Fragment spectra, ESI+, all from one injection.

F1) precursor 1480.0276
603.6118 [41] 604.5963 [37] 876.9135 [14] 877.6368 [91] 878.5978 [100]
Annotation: Best ion formula, uncertain: C81H150NaO17P2+. This scan alone may not settle the call. Much of the strong signal is not assigned to this ion. Retention 25.9 min.

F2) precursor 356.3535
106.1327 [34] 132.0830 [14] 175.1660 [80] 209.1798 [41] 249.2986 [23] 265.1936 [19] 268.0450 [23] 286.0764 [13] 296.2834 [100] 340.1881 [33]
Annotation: The ion is C22H46NO2+. Retention 26.0 min.

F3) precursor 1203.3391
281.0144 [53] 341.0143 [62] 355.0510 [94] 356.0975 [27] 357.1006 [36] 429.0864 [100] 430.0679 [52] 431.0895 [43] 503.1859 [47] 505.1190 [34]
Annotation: Reads as siloxane background ion. This scan alone may not settle the call. Retention 26.0 min.

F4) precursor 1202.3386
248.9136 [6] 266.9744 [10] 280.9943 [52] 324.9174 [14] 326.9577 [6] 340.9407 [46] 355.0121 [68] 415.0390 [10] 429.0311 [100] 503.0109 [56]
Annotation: Reads as siloxane background ion. This scan alone may not settle the call. Retention 26.0 min.

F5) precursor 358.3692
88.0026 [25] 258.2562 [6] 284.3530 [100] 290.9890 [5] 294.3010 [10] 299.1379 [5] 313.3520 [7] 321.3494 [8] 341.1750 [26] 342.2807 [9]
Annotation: Best ion formula, uncertain: C22H48NO2+. Retention 26.0 min.

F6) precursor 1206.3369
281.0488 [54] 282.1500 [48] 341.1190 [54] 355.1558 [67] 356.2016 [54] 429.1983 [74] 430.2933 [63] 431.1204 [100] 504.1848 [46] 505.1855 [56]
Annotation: Reads as siloxane background ion. This scan alone may not settle the call. Retention 26.0 min.

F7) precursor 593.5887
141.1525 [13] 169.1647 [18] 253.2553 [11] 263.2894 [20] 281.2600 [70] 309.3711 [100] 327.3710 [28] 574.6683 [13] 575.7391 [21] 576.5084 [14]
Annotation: Best ion formula, uncertain: C39H77O3+. This ion alone may not settle the call. Much of the strong signal is not assigned to this ion. Retention 26.1 min.

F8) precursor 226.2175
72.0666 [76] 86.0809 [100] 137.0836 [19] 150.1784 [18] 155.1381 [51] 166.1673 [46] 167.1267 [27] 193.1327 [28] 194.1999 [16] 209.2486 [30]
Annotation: Best ion formula, uncertain: C14H28NO+. This scan alone may not settle the call. Much of the strong signal is not assigned to this ion. Retention 26.1 min.

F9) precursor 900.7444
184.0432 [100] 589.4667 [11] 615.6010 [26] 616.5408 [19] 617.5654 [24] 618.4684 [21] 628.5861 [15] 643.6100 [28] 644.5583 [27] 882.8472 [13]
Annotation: The ion is C52H103NO8P+. This scan alone may not settle the call. Retention 26.2 min.

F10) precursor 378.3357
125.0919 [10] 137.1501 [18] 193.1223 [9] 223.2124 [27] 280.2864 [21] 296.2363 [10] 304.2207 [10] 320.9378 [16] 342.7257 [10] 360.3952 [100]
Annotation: The ion is C22H45NNaO2+. This ion alone may not settle the call. Much of the strong signal is not assigned to this ion. Retention 26.2 min.

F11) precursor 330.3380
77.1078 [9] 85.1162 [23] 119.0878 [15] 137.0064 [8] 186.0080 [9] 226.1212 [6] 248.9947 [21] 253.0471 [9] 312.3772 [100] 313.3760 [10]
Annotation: Ion C20H44NO2+, likely [M+NH4]+ of C20H40O2; structure open. Much of the strong signal is not assigned to this ion. Retention 26.2 min.

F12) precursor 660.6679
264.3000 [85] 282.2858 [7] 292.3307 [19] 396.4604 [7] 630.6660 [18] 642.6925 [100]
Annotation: Best ion formula, uncertain: C44H86NO2+. This scan alone may not settle the call. Much of the strong signal is not assigned to this ion. Retention 26.2 min.

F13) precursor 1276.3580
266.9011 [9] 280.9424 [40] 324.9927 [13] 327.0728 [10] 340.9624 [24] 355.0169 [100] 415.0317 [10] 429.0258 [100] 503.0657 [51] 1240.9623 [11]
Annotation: Reads as siloxane background ion. This scan alone may not settle the call. Retention 26.3 min.

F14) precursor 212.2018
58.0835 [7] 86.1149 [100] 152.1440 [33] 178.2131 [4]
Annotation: Best ion formula, uncertain: C13H26NO+. Much of the strong signal is not assigned to this ion. Retention 26.4 min.

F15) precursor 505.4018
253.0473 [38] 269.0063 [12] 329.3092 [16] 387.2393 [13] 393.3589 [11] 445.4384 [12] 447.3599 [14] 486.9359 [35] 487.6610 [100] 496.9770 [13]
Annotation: Best ion formula, uncertain: C30H53N2O4+. This scan alone may not settle the call. Much of the strong signal is not assigned to this ion. Retention 26.4 min.

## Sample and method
Sample origin: Homo sapiens
Acquired on: LTQ Orbitrap Velos
Material: cells
Time: 48 h
Strain: HEK293T
Treatment: viral protein NSP1 plasmid
Data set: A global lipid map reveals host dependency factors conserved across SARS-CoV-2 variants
